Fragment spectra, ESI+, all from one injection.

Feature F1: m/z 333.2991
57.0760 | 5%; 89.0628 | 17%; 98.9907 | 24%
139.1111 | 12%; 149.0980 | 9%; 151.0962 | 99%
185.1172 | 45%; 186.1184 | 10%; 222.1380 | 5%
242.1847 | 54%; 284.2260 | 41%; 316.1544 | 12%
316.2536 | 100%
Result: Best ion formula, uncertain: C19H41O4+. A better scan would help confirm this. RT 2.3 min.

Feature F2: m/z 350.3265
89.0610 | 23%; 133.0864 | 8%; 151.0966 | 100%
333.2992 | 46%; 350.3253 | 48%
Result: [M+NH4]+ of C19H40O4; a weak lead is 2-[2-(2-tridecoxyethoxy)ethoxy]ethanol, CCCCCCCCCCCCCOCCOCCOCCO or something close to it. Likely class: Organooxygen compounds. (p = 0.51). RT 2.3 min.
Fragment ions: m/z 151.0966 C6H15O4+; m/z 333.2992 C19H41O4+ loss of NH3; m/z 350.3253 C19H44NO4+ precursor
Candidates for C19H40O4 [M+NH4]+, with the chance of each: 0.51 2-[2-(2-tridecoxyethoxy)ethoxy]ethanol, CCCCCCCCCCCCCOCCOCCOCCO; 0.49 not listed

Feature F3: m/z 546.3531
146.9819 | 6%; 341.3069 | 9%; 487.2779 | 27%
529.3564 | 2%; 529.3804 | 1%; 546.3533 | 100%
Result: Likely the lipid LPC 18:0 (C26H54NO7P, [M+Na]+). (p = 0.74). RT 2.3 min.
Fragment ions: m/z 146.9819 C2H5NaO4P+; m/z 341.3069 C21H41O3+; m/z 487.2779 C23H45NaO7P+ loss of C3H9N; m/z 546.3533 C26H54NNaO7P+ precursor

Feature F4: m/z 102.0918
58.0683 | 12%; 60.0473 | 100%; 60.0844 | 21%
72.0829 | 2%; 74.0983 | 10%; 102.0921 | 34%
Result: Best ion formula, uncertain: C5H12NO+. RT 2.3 min.

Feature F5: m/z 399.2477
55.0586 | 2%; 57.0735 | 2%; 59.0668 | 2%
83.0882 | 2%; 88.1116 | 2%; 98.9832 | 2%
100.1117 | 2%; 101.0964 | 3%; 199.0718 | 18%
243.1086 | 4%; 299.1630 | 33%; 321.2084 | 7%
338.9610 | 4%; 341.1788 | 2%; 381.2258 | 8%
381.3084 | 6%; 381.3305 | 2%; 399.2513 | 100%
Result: [M+H]+ of C18H39O7P; a weak lead is Tri(butoxyethyl)phosphate, CCCCOCCOP(=O)(OCCOCCCC)OCCOCCCC or something close to it. (p = 0.61). RT 2.3 min.
Fragment ions: m/z 98.9832 H4O4P+; m/z 101.0964 C6H13O+; m/z 199.0718 C6H16O5P+; m/z 299.1630 C12H28O6P+; m/z 399.2513 C18H40O7P+ precursor
Candidates for C18H39O7P [M+H]+, with the chance of each: 0.14 Tri(butoxyethyl)phosphate, CCCCOCCOP(=O)(OCCOCCCC)OCCOCCCC; 0.04 tris[1-(2-methylpropoxy)ethyl] phosphate, CC(C)COC(C)OP(=O)(OC(C)OCC(C)C)OC(C)OCC(C)C; 0.82 not listed

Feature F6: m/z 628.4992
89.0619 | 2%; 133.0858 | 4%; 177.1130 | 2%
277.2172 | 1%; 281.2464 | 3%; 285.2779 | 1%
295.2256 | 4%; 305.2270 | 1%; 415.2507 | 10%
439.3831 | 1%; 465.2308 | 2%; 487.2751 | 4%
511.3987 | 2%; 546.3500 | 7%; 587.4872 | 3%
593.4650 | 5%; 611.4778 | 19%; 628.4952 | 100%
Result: Likely formula C32H66O10 ([M+NH4]+, ion C32H70NO10+). Likely class: Organooxygen compounds. (p = 0.89). RT 2.4 min.
Fragment ions: m/z 133.0858 C6H13O3+; m/z 177.1130 C8H17O4+; m/z 277.2172 C18H29O2+; m/z 281.2464 C18H33O2+; m/z 285.2779 C18H37O2+; m/z 295.2256 C18H31O3+; m/z 305.2270 C23H29+; m/z 511.3987 C30H55O6+; m/z 593.4650 C32H65O9+ loss of H2O + NH3; m/z 611.4778 C32H67O10+ loss of NH3; m/z 628.4952 C32H70NO10+ precursor
Candidates for C32H66O10 [M+NH4]+, with the chance of each: 0.52 CCCCCCCCCCCCCCOCCOCCOCCOCCOCCOCCOCCOCCOCCO; 0.48 not listed

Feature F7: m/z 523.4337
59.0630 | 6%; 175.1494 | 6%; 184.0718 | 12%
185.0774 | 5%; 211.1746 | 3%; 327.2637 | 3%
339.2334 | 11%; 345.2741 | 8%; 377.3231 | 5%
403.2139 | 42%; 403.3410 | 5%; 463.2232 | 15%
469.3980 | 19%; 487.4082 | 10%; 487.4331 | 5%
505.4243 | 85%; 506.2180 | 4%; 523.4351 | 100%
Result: Best ion formula, uncertain: C32H59O5+. A better scan would help confirm this. RT 2.4 min.

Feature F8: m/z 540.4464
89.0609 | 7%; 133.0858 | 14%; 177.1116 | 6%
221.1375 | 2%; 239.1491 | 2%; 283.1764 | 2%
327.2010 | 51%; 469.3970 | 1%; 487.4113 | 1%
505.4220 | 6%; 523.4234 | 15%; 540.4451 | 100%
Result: Likely formula C28H58O8 ([M+NH4]+, ion C28H62NO8+). (p = 0.87). RT 2.4 min.
Fragment ions: m/z 327.2010 C14H31O8+; m/z 523.4234 C28H59O8+ loss of NH3; m/z 540.4451 C28H62NO8+ precursor
Candidates for C28H58O8 [M+NH4]+, with the chance of each: 0.26 CCCCCCCCCCCCCCOCCOCCOCCOCCOCCOCCOCCO; 0.06 CCCCCCCCCCCCC(C)OCCOCCOCCOCCOCCOCCOCCO (in silico); 0.68 not listed

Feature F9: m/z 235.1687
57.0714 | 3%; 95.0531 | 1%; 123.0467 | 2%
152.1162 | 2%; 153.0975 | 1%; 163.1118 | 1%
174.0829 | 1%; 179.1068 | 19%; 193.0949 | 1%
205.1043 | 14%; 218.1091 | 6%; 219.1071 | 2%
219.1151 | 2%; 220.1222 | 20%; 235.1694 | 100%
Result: Composition C15H23O2+; not identified further. RT 2.5 min.

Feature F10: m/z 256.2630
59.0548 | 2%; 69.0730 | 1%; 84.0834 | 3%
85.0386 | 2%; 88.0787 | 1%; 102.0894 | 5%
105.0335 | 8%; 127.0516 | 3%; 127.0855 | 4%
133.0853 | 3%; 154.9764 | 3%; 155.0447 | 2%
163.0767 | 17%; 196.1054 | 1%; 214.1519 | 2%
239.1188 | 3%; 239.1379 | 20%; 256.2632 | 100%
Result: Best ion formula, uncertain: C16H34NO+. This spectrum alone may not be enough to confirm it. RT 2.5 min.

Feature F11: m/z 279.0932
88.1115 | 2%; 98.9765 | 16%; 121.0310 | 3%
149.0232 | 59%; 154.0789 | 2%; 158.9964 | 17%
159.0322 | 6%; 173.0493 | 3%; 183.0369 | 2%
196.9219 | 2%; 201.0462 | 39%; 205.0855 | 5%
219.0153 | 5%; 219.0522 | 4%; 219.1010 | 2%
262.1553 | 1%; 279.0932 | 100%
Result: Composition C18H16OP+; not identified further. RT 2.5 min.

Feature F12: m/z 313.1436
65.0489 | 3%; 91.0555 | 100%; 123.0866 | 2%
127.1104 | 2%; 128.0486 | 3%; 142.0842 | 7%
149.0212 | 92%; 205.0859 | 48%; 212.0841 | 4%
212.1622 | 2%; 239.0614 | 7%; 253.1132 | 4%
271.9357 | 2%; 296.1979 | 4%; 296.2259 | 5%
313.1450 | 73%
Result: [M+H]+ of C19H20O4; a weak lead is Benzyl butyl phthalate, CCCCOC(=O)c1ccccc1C(=O)OCc1ccccc1 or something close to it. This spectrum alone may not be enough to confirm it. (p = 0.52). RT 2.5 min.
Fragment ions: m/z 91.0555 C7H7+; m/z 205.0859 C12H13O3+; m/z 313.1450 C19H21O4+ precursor
Candidates for C19H20O4 [M+H]+, with the chance of each: 0.52 Benzyl butyl phthalate, CCCCOC(=O)c1ccccc1C(=O)OCc1ccccc1; 0.48 not listed

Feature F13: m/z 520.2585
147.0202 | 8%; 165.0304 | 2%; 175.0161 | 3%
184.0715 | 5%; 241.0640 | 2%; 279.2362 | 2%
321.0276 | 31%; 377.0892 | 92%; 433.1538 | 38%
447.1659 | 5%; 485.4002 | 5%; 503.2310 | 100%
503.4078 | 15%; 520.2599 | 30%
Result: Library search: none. Ranked ion formulas (unconfirmed): C28H39KN3O4+, score 0.88. Top candidate: [M+K]+ of C28H39N3O4. Under C28H39KN3O4+: main product ions: 503.2310 C28H36KN2O4+, 447.1659 C24H28KN2O4+, 433.1538 C23H26KN2O4+, 377.0892 C19H18KN2O4+, 321.0276 C15H10KN2O4+, 184.0715 C7H10N3O3+. Precursor loses NH3 to 503.2310. RT 2.5 min.

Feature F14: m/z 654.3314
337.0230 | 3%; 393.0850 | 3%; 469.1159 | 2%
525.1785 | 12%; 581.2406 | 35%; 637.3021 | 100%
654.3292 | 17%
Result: Best ion formula, uncertain: C33H54NO8P2+. (p = 0.51). RT 2.5 min.
Fragment ions: m/z 525.1785 C25H35O8P2+; m/z 581.2406 C29H43O8P2+ loss of C4H11N; m/z 637.3021 C33H51O8P2+ loss of NH3; m/z 654.3292 C33H54NO8P2+ precursor
Candidates for C33H50O8P2 [M+NH4]+, with the chance of each: 0.29 CC(C)(C)c1ccc(OP2(=O)OCC3(CO2)COP(=O)(Oc2ccc(C(C)(C)C)cc2C(C)(C)C)OC3)c(C(C)(C)C)c1; 0.71 not listed

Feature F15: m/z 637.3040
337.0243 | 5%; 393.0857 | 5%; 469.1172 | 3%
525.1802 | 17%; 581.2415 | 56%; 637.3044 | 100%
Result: Best ion formula, uncertain: C33H51O8P2+. Another ion of the same compound would help confirm this. (p = 0.68). RT 2.5 min.
Fragment ions: m/z 393.0857 C15H23O8P2+; m/z 469.1172 C21H27O8P2+; m/z 525.1802 C25H35O8P2+; m/z 581.2415 C29H43O8P2+ loss of C4H8; m/z 637.3044 C33H51O8P2+ precursor

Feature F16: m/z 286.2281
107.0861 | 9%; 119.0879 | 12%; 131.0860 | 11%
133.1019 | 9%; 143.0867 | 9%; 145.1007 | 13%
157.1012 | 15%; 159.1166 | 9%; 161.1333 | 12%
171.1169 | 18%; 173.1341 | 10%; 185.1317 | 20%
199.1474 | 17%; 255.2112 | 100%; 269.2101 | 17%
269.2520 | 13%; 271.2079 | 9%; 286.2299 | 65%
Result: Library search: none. No formula scored well. Low-mass fragments fit 171.1169 C13H15+, 161.1333 C12H17+, 159.1166 C12H15+, 157.1012 C12H13+, 145.1007 C11H13+, 143.0867 C11H11+, 133.1019 C10H13+, 131.0860 C10H11+, 107.0861 C8H11+. RT 2.5 min.

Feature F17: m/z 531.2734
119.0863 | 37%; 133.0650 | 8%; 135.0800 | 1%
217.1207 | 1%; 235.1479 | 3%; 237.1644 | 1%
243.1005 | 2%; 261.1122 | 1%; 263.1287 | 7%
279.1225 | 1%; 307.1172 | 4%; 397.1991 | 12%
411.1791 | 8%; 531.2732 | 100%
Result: Best ion formula, uncertain: C33H39O6+. Another ion of the same compound would help confirm this. (p = 0.88). RT 2.5 min.
Fragment ions: m/z 119.0863 C9H11+; m/z 133.0650 C9H9O+; m/z 235.1479 C18H19+; m/z 243.1005 C15H15O3+; m/z 263.1287 C15H19O4+; m/z 307.1172 C16H19O6+; m/z 397.1991 C24H29O5+; m/z 411.1791 C24H27O6+; m/z 531.2732 C33H39O6+ precursor

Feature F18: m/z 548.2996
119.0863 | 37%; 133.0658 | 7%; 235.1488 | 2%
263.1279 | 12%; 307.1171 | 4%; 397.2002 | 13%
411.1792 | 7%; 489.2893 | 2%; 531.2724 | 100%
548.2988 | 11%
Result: Likely formula C33H38O6 ([M+NH4]+, ion C33H42NO6+). (p = 0.90). RT 2.5 min.
Fragment ions: m/z 119.0863 C9H11+; m/z 133.0658 C9H9O+; m/z 263.1279 C15H19O4+; m/z 307.1171 C16H19O6+; m/z 397.2002 C24H29O5+; m/z 411.1792 C24H27O6+; m/z 531.2724 C33H39O6+ loss of NH3; m/z 548.2988 C33H42NO6+ precursor

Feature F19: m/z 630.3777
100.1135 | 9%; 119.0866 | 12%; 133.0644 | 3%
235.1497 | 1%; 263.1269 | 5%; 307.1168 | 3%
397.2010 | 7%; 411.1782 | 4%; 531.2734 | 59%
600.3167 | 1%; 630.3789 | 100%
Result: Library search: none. Ranked ion formulas (unconfirmed): C39H52NO6+, score 0.17; C32H57NO9P+, score 0.09. Low-mass fragments fit 119.0866 C9H11+. RT 2.6 min.

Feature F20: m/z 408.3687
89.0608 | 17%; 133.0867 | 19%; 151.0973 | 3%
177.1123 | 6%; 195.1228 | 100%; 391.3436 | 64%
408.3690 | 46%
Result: [M+NH4]+ of C22H46O5; a weak lead is 2-[2-[2-(2-tetradecoxyethoxy)ethoxy]ethoxy]ethanol, CCCCCCCCCCCCCCOCCOCCOCCOCCO or something close to it. Likely class: Organooxygen compounds. (p = 0.51). RT 2.6 min.
Fragment ions: m/z 195.1228 C8H19O5+; m/z 391.3436 C22H47O5+ loss of NH3; m/z 408.3690 C22H50NO5+ precursor
Candidates for C22H46O5 [M+NH4]+, with the chance of each: 0.51 2-[2-[2-(2-tetradecoxyethoxy)ethoxy]ethoxy]ethanol, CCCCCCCCCCCCCCOCCOCCOCCOCCO; 0.49 not listed

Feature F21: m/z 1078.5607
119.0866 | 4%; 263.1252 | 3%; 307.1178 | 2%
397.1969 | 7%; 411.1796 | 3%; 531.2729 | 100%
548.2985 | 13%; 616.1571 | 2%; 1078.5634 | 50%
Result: Best ion formula, uncertain: C66H80NO12+. Another ion of the same compound would help confirm this. Much of the strong signal is not assigned to this ion. RT 2.6 min.

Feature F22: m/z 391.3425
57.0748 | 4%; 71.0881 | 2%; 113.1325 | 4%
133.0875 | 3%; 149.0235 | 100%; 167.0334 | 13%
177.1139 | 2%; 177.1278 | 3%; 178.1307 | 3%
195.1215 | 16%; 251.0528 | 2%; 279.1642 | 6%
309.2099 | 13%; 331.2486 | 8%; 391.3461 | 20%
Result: Best ion formula, uncertain: C22H47O5+. Another ion of the same compound would help confirm this. RT 2.6 min.

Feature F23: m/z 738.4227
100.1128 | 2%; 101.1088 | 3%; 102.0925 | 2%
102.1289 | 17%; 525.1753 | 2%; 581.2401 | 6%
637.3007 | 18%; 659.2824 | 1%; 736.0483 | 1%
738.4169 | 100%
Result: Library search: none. Ranked ion formulas (unconfirmed): C42H60NO10+, score 0.08. Low-mass fragments fit 102.1289 C6H16N+, 102.0925 C5H12NO+, 100.1128 C6H14N+. RT 2.7 min.

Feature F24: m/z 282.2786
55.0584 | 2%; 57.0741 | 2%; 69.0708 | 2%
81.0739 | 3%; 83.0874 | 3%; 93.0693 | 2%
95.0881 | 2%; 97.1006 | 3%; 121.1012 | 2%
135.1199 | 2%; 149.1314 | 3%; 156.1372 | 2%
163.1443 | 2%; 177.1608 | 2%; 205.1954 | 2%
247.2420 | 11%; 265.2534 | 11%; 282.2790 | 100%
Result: Likely the lipid FA 18:1 amide (C18H35NO, [M+H]+). A better scan would help confirm this. (p = 0.84). RT 2.7 min.
Fragment ions: m/z 69.0708 C5H9+; m/z 93.0693 C7H9+; m/z 97.1006 C7H13+; m/z 121.1012 C9H13+; m/z 205.1954 C15H25+ loss of C3H11NO; m/z 247.2420 C18H31+ loss of H2O + NH3; m/z 265.2534 C18H33O+ loss of NH3; m/z 282.2790 C18H36NO+ precursor

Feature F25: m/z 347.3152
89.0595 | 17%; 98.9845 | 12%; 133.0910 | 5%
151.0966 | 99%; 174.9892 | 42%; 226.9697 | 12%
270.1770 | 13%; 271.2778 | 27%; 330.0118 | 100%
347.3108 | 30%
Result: Composition C20H43O4+; not identified further. RT 2.7 min.

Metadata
Species: Homo sapiens
Material: postmortem serum
Method: positive mode
Clinical group: Sudden Infant Death Syndrome
Data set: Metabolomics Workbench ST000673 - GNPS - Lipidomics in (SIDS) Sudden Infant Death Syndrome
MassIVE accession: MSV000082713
